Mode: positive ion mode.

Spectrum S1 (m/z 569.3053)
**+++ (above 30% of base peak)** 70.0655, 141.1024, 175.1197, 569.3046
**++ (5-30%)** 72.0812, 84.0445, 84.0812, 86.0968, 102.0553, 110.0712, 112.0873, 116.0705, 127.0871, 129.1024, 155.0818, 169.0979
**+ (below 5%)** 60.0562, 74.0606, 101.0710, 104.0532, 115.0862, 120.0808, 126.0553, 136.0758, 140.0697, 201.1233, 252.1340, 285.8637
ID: Ion formula C24H41N8O8+; adduct and structure open. This scan alone may not settle the call. Elutes at 137 s.
Assigned peaks: 70.0655 C4H8N+; 72.0812 C4H10N+; 74.0606 C3H8NO+; 84.0445 C4H6NO+; 84.0812 C5H10N+; 86.0968 C5H12N+; 102.0553 C4H8NO2+; 110.0712 C5H8N3+; 112.0873 C5H10N3+; 116.0705 C5H10NO2+; 126.0553 C6H8NO2+; 127.0871 C6H11N2O+; 129.1024 C6H13N2O+; 141.1024 C7H13N2O+; 155.0818 C7H11N2O2+; 169.0979 C8H13N2O2+; 175.1197 C6H15N4O2+; 569.3046 precursor

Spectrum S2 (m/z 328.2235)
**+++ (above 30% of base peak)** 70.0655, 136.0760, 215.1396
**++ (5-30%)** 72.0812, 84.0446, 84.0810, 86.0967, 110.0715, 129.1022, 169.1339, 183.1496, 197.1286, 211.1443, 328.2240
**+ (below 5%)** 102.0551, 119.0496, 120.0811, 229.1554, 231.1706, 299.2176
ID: [M+H]+ of C16H29N3O4; a weak lead is Ile-Pro-Val, CCC(C)C(N)C(=O)N1CCCC1C(=O)NC(C(=O)O)C(C)C or something close to it. Elutes at 140 s.
Assigned peaks: 70.0655 C4H8N+; 72.0812 C4H10N+; 84.0446 C4H6NO+; 84.0810 C5H10N+; 86.0967 C5H12N+; 110.0715 C5H8N3+; 120.0811 C8H10N+; 129.1022 C6H13N2O+; 136.0760 C8H10NO+; 169.1339 C9H17N2O+; 183.1496 C10H19N2O+; 197.1286 C10H17N2O2+; 211.1443 C11H19N2O2+; 215.1396 C10H19N2O3+; 231.1706 C11H23N2O3+ (C5H7NO lost); 328.2240 precursor

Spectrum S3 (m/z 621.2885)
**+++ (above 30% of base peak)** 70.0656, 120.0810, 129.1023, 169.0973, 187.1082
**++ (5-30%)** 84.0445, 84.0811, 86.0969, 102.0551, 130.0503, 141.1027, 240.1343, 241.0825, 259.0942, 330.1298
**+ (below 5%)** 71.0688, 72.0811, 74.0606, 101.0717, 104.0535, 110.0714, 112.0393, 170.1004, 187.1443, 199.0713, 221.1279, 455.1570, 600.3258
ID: Ion formula probably C28H41N6O10+. Elutes at 142 s.
Assigned peaks: 70.0656 C4H8N+; 84.0445 C4H6NO+; 84.0811 C5H10N+; 86.0969 C5H12N+; 102.0551 C4H8NO2+; 112.0393 C5H6NO2+; 120.0810 C8H10N+; 129.1023 C6H13N2O+; 130.0503 C5H8NO3+; 141.1027 C7H13N2O+; 169.0973 C8H13N2O2+; 187.1082 C8H15N2O3+; 187.1443 C9H19N2O2+; 199.0713 C8H11N2O4+; 240.1343 C11H18N3O3+; 241.0825 C10H13N2O5+; 259.0942 C11H11N6O2+

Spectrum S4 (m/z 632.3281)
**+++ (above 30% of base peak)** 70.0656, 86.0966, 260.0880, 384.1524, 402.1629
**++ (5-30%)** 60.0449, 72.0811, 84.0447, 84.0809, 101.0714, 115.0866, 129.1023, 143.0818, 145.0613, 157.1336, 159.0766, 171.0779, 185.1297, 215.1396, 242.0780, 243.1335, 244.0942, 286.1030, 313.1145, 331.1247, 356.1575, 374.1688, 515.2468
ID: Ion C26H46N7O11+, likely [M+H]+ of C26H45N7O11; structure open. Elutes at 142 s.
Assigned peaks: 60.0449 C2H6NO+; 70.0656 C4H8N+; 72.0811 C4H10N+; 84.0447 C4H6NO+; 84.0809 C5H10N+; 86.0966 C5H12N+; 101.0714 C4H9N2O+; 115.0866 C5H11N2O+; 129.1023 C6H13N2O+; 143.0818 C6H11N2O2+; 145.0613 C5H9N2O3+; 157.1336 C8H17N2O+; 159.0766 C6H11N2O3+; 185.1297 C9H17N2O2+; 215.1396 C10H19N2O3+; 243.1335 C11H19N2O4+; 260.0880 C9H14N3O6+; 286.1030 C11H16N3O6+; 356.1575 C14H22N5O6+; 374.1688 C14H24N5O7+; 402.1629 C15H24N5O8+; 515.2468 C21H35N6O9+

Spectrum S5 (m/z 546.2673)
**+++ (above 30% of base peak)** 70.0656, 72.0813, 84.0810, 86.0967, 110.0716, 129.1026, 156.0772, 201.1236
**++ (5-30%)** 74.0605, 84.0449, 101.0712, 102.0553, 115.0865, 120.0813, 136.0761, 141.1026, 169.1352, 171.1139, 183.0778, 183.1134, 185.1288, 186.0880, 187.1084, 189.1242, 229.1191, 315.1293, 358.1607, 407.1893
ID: Ion formula probably C23H37N7NaO7+. Another ion of the same compound would help confirm this. Elutes at 144 s.
Assigned peaks: 70.0656 C4H8N+; 72.0813 C4H10N+; 74.0605 C3H8NO+; 84.0449 C4H6NO+; 84.0810 C5H10N+; 86.0967 C5H12N+; 101.0712 C4H9N2O+; 102.0553 C4H8NO2+; 110.0716 C5H8N3+; 115.0865 C5H11N2O+; 120.0813 C8H10N+; 129.1026 C6H13N2O+; 136.0761 C8H10NO+; 141.1026 C7H13N2O+; 156.0772 C6H10N3O2+; 183.0778 C11H12NaO+; 183.1134 C9H15N2O2+; 185.1288 C9H17N2O2+; 186.0880 C7H12N3O3+; 187.1084 C8H15N2O3+; 189.1242 C8H17N2O3+; 201.1236 C9H17N2O3+

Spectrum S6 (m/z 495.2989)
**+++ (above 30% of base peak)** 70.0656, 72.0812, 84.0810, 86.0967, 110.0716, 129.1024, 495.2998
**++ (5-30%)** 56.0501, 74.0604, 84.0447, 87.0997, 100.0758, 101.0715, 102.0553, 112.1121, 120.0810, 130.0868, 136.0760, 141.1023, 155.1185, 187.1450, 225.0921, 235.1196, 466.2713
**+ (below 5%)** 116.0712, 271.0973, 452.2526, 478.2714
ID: Ion C28H39N4O4+, likely [M+H]+ of C28H38N4O4; structure open. Elutes at 146 s.
Candidates for C28H38N4O4 [M+H]+, with the chance of each: O=C1CC2NCCCNCCCCN(CCCN1)C(=O)CCc1ccc(O)c(c1)Oc1ccc2cc1 (in silico) (17%); something else (83%)
Assigned peaks: 56.0501 C3H6N+; 70.0656 C4H8N+; 72.0812 C4H10N+; 74.0604 C3H8NO+; 84.0447 C4H6NO+; 84.0810 C5H10N+; 86.0967 C5H12N+; 100.0758 C5H10NO+; 101.0715 C4H9N2O+; 102.0553 C4H8NO2+; 110.0716 C5H8N3+; 112.1121 C7H14N+; 116.0712 C5H10NO2+; 120.0810 C8H10N+; 129.1024 C6H13N2O+; 130.0868 C6H12NO2+; 136.0760 C8H10NO+; 141.1023 C7H13N2O+; 155.1185 C8H15N2O+; 187.1450 C9H19N2O2+; 225.0921 C15H13O2+; 235.1196 C11H15N4O2+; 466.2713 C27H36N3O4+ (CH3N lost); 478.2714 C28H36N3O4+ (NH3 lost); 495.2998 precursor

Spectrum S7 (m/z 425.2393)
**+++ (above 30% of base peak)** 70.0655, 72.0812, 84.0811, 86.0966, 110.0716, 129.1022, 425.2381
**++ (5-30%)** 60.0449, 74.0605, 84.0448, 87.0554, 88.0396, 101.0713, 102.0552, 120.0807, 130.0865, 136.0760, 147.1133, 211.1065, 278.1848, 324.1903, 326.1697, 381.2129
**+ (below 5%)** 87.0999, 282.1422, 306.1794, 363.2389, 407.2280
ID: Ion formula probably C18H34N4NaO6+. Elutes at 147 s.
Assigned peaks: 60.0449 C2H6NO+; 70.0655 C4H8N+; 72.0812 C4H10N+; 74.0605 C3H8NO+; 84.0448 C4H6NO+; 84.0811 C5H10N+; 86.0966 C5H12N+; 87.0554 C3H7N2O+; 88.0396 C3H6NO2+; 101.0713 C4H9N2O+; 102.0552 C4H8NO2+; 110.0716 C5H8N3+; 120.0807 C8H10N+; 129.1022 C6H13N2O+; 130.0865 C6H12NO2+; 136.0760 C8H10NO+; 147.1133 C6H15N2O2+; 211.1065 C8H16N2NaO3+; 278.1848 C13H25N3NaO2+; 282.1422 C11H21N3NaO4+; 306.1794 C14H25N3NaO3+; 324.1903 C14H27N3NaO4+; 326.1697 C13H25N3NaO5+ (C5H9NO lost); 363.2389 C17H32N4NaO3+ (CH2O3 lost); 407.2280 C18H32N4NaO5+ (H2O lost); 425.2381 precursor

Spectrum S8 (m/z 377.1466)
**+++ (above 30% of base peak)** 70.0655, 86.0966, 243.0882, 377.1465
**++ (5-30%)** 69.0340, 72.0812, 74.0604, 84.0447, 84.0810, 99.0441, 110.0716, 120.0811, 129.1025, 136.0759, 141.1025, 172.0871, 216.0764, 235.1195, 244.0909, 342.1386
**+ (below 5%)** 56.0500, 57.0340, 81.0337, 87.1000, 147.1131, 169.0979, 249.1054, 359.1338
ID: [M+H]+ of C17H20N4O6, probably Riboflavin, Cc1cc2nc3c(=O)[nH]c(=O)nc-3n(CC(O)C(O)C(O)CO)c2cc1C. Elutes at 148 s.
Candidates for C17H20N4O6 [M+H]+, with the chance of each: Riboflavin, Cc1cc2nc3c(=O)[nH]c(=O)nc-3n(CC(O)C(O)C(O)CO)c2cc1C (87%); something else (13%)
Assigned peaks: 69.0340 C4H5O+; 70.0655 C4H8N+; 72.0812 C4H10N+; 74.0604 C3H8NO+; 84.0447 C4H6NO+; 84.0810 C5H10N+; 86.0966 C5H12N+; 99.0441 C5H7O2+; 110.0716 C5H8N3+; 120.0811 C8H10N+; 129.1025 C6H13N2O+; 136.0759 C8H10NO+; 141.1025 C7H13N2O+; 172.0871 C10H10N3+; 216.0764 C11H10N3O2+; 235.1195 C11H15N4O2+; 243.0882 C12H11N4O2+; 377.1465 precursor

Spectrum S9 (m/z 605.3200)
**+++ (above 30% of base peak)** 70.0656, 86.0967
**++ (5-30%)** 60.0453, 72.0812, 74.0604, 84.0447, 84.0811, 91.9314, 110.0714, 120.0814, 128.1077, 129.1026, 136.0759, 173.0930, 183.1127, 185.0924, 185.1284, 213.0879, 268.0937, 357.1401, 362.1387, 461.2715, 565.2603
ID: Low-mass fragments fit 136.0759 C8H10NO+, 129.1026 C6H13N2O+, 128.1077 C7H14NO+, 120.0814 C8H10N+, 110.0714 C5H8N3+, 86.0967 C5H12N+, 84.0811 C5H10N+, 84.0447 C4H6NO+, 74.0604 C3H8NO+, 72.0812 C4H10N+, 70.0656 C4H8N+. Possible markers: 120.0814 (phenylalanine immonium), 110.0714 (histidine immonium), 86.0967 (leucine or isoleucine immonium). No confident formula. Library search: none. Elutes at 150 s.

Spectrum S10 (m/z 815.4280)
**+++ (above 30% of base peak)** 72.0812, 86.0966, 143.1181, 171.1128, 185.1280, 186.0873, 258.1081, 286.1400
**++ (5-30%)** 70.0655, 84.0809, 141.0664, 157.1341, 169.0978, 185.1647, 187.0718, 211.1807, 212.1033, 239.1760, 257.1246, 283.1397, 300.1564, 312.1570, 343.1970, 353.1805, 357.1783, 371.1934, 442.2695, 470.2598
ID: Low-mass fragments fit 169.0978 C8H13N2O2+, 157.1341 C8H17N2O+, 143.1181 C7H15N2O+, 141.0664 C6H9N2O2+, 86.0966 C5H12N+, 84.0809 C5H10N+, 72.0812 C4H10N+, 70.0655 C4H8N+. Possible markers: 86.0966 (leucine or isoleucine immonium), 70.0655 (proline immonium). No confident formula. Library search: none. Elutes at 150 s.

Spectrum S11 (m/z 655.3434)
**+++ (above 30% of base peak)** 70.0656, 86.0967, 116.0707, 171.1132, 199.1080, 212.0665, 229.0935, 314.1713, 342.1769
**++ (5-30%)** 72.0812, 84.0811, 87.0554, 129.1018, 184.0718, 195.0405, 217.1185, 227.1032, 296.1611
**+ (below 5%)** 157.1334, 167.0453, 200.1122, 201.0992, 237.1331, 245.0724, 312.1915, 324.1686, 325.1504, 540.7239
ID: Ion C28H47N8O10+, likely [M+H]+ of C28H46N8O10; structure open. Likely class: Polypeptides. Elutes at 150 s.
Assigned peaks: 70.0656 C4H8N+; 72.0812 C4H10N+; 84.0811 C5H10N+; 86.0967 C5H12N+; 87.0554 C3H7N2O+; 116.0707 C5H10NO2+; 129.1018 C6H13N2O+; 157.1334 C8H17N2O+; 171.1132 C8H15N2O2+; 184.0718 C7H10N3O3+; 195.0405 C8H7N2O4+; 199.1080 C9H15N2O3+; 201.0992 C7H13N4O3+; 212.0665 C8H10N3O4+; 217.1185 C9H17N2O4+; 227.1032 C10H15N2O4+; 229.0935 C8H13N4O4+; 314.1713 C14H24N3O5+

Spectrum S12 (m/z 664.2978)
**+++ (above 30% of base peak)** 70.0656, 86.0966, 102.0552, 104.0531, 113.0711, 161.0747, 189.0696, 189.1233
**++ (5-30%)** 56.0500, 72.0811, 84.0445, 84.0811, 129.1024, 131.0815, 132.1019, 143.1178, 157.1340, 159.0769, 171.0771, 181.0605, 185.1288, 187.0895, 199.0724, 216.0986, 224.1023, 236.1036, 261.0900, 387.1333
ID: Ion C26H46N7O11S+, likely [M+H]+ of C26H45N7O11S; structure open. Elutes at 150 s.
Assigned peaks: 56.0500 C3H6N+; 70.0656 C4H8N+; 72.0811 C4H10N+; 84.0445 C4H6NO+; 84.0811 C5H10N+; 86.0966 C5H12N+; 102.0552 C4H8NO2+; 104.0531 C4H10NS+; 113.0711 C5H9N2O+; 129.1024 C6H13N2O+; 131.0815 C5H11N2O2+; 132.1019 C6H14NO2+; 143.1178 C7H15N2O+; 157.1340 C8H17N2O+; 159.0769 C6H11N2O3+; 161.0747 C6H13N2OS+; 171.0771 C7H11N2O3+; 181.0605 C8H9N2O3+; 185.1288 C9H17N2O2+; 187.0895 C8H15N2OS+; 189.1233 C8H17N2O3+; 216.0986 C8H14N3O4+; 236.1036 C11H14N3O3+

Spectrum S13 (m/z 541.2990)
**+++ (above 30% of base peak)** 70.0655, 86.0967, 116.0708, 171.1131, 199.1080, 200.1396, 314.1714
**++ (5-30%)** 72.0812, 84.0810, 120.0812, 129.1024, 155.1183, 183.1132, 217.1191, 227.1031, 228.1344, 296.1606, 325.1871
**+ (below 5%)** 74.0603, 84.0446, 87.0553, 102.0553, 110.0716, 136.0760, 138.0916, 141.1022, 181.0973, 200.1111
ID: Ion C24H41N6O8+, likely [M+H]+ of C24H40N6O8; structure open. Elutes at 154 s.
Assigned peaks: 70.0655 C4H8N+; 72.0812 C4H10N+; 84.0446 C4H6NO+; 84.0810 C5H10N+; 86.0967 C5H12N+; 110.0716 C5H8N3+; 116.0708 C5H10NO2+; 120.0812 C8H10N+; 129.1024 C6H13N2O+; 136.0760 C8H10NO+; 141.1022 C7H13N2O+; 155.1183 C8H15N2O+; 171.1131 C8H15N2O2+; 181.0973 C9H13N2O2+; 183.1132 C9H15N2O2+; 199.1080 C9H15N2O3+; 200.1396 C9H18N3O2+; 227.1031 C10H15N2O4+; 228.1344 C10H18N3O3+; 296.1606 C14H22N3O4+; 314.1714 C14H24N3O5+

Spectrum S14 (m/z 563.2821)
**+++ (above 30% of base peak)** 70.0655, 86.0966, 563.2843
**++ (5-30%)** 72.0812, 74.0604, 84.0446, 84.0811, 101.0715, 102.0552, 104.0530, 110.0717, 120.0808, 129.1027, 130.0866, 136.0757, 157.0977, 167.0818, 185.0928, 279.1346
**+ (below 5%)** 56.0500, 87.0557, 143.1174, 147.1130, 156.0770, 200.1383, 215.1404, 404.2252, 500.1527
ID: Ranked ion formulas (unconfirmed): C25H43N2O12+ (score 0.50, explains 89%). Under C25H43N2O12+: fragment formulas: 279.1346 C14H19N2O4+, 185.0928 C8H13N2O3+, 167.0818 C8H11N2O2+, 157.0977 C7H13N2O2+, 143.1174 C7H15N2O+, 136.0757 C8H10NO+, 130.0866 C6H12NO2+, 129.1027 C6H13N2O+, 120.0808 C8H10N+, 102.0552 C4H8NO2+, 101.0715 C4H9N2O+, 87.0557 C3H7N2O+, 86.0966 C5H12N+, 84.0811 C5H10N+, 84.0446 C4H6NO+, 74.0604 C3H8NO+, 72.0812 C4H10N+, 70.0655 C4H8N+. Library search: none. Elutes at 155 s.

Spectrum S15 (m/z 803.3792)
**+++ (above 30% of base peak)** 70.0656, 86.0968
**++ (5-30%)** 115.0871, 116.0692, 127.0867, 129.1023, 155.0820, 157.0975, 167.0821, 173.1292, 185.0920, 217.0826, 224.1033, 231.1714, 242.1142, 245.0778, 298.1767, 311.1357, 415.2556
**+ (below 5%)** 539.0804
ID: Ion C33H55N8O15+, likely [M+H]+ of C33H54N8O15; structure open. Elutes at 159 s.
Assigned peaks: 70.0656 C4H8N+; 86.0968 C5H12N+; 115.0871 C5H11N2O+; 127.0867 C6H11N2O+; 129.1023 C6H13N2O+; 155.0820 C7H11N2O2+; 157.0975 C7H13N2O2+; 167.0821 C8H11N2O2+; 173.1292 C8H17N2O2+; 185.0920 C8H13N2O3+; 217.0826 C8H13N2O5+; 224.1033 C10H14N3O3+; 231.1714 C11H23N2O3+; 242.1142 C10H16N3O4+; 298.1767 C14H24N3O4+

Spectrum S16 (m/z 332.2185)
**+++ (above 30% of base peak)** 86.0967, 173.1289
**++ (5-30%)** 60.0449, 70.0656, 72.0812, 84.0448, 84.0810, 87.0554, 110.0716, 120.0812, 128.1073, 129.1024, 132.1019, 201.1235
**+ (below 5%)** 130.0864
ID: [M+H]+ of C15H29N3O5; a weak lead is Ser-Ile-Leu, CCC(C)C(NC(=O)C(N)CO)C(=O)NC(CC(C)C)C(=O)O or something close to it. Elutes at 163 s.
Candidates for C15H29N3O5 [M+H]+, with the chance of each: Ser-Ile-Ile, CCC(C)C(NC(=O)C(NC(=O)C(N)CO)C(C)CC)C(=O)O (16%); Ser-Ile-Leu, CCC(C)C(NC(=O)C(N)CO)C(=O)NC(CC(C)C)C(=O)O (10%); Ser-Leu-Leu, CC(C)CC(NC(=O)C(CC(C)C)NC(=O)C(N)CO)C(=O)O (4%); Ser-Leu-Ile, CCC(C)C(NC(=O)C(CC(C)C)NC(=O)C(N)CO)C(=O)O (4%); something else (66%)
Assigned peaks: 60.0449 C2H6NO+; 70.0656 C4H8N+; 72.0812 C4H10N+; 84.0448 C4H6NO+; 84.0810 C5H10N+; 86.0967 C5H12N+; 87.0554 C3H7N2O+; 110.0716 C5H8N3+; 120.0812 C8H10N+; 128.1073 C7H14NO+; 129.1024 C6H13N2O+; 132.1019 C6H14NO2+; 173.1289 C8H17N2O2+; 201.1235 C9H17N2O3+

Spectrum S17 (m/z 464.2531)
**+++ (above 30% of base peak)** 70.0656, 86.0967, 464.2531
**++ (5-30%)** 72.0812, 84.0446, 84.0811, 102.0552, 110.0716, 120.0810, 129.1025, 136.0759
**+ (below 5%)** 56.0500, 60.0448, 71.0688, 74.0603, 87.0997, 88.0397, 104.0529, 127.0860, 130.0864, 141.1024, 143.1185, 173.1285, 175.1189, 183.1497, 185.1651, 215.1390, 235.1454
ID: Ion formula probably C25H35N3NaO4+. Another ion of the same compound would help confirm this. Elutes at 164 s.
Assigned peaks: 56.0500 C3H6N+; 60.0448 C2H6NO+; 70.0656 C4H8N+; 72.0812 C4H10N+; 74.0603 C3H8NO+; 84.0446 C4H6NO+; 84.0811 C5H10N+; 86.0967 C5H12N+; 102.0552 C4H8NO2+; 110.0716 C5H8N3+; 120.0810 C8H10N+; 129.1025 C6H13N2O+; 136.0759 C8H10NO+; 141.1024 C7H13N2O+; 143.1185 C7H15N2O+; 183.1497 C10H19N2O+; 464.2531 precursor

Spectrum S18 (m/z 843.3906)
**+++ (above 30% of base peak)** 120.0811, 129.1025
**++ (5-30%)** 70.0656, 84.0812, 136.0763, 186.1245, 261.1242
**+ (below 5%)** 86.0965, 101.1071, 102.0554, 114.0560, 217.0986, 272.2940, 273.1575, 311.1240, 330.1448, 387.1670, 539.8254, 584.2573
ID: Ion formula probably C39H55N8O13+. Likely class: Polypeptides. Elutes at 165 s.
Assigned peaks: 70.0656 C4H8N+; 84.0812 C5H10N+; 120.0811 C8H10N+; 129.1025 C6H13N2O+; 136.0763 C8H10NO+; 186.1245 C8H16N3O2+; 261.1242 C14H17N2O3+

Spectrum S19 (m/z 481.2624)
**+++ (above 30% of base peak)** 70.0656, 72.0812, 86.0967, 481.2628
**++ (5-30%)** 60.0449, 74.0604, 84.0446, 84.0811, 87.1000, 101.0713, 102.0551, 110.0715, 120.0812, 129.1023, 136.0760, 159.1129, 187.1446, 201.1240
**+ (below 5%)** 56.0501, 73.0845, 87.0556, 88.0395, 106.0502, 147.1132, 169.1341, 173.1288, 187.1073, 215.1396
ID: Low-mass fragments fit 159.1129 C7H15N2O2+, 136.0760 C8H10NO+, 129.1023 C6H13N2O+, 120.0812 C8H10N+, 110.0715 C5H8N3+, 102.0551 C4H8NO2+, 101.0713 C4H9N2O+, 86.0967 C5H12N+, 84.0811 C5H10N+, 84.0446 C4H6NO+, 74.0604 C3H8NO+, 72.0812 C4H10N+, 70.0656 C4H8N+, 60.0449 C2H6NO+. Possible markers: 120.0812 (phenylalanine immonium), 110.0715 (histidine immonium), 86.0967 (leucine or isoleucine immonium). No confident formula. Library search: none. Elutes at 165 s.

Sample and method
Source: Mus musculus
Acquired on: Q Exactive
Extract: methanol-water (1:1)
Method: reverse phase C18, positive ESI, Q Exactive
Data set: ABX 3D Mouse Plates 1-16
Repository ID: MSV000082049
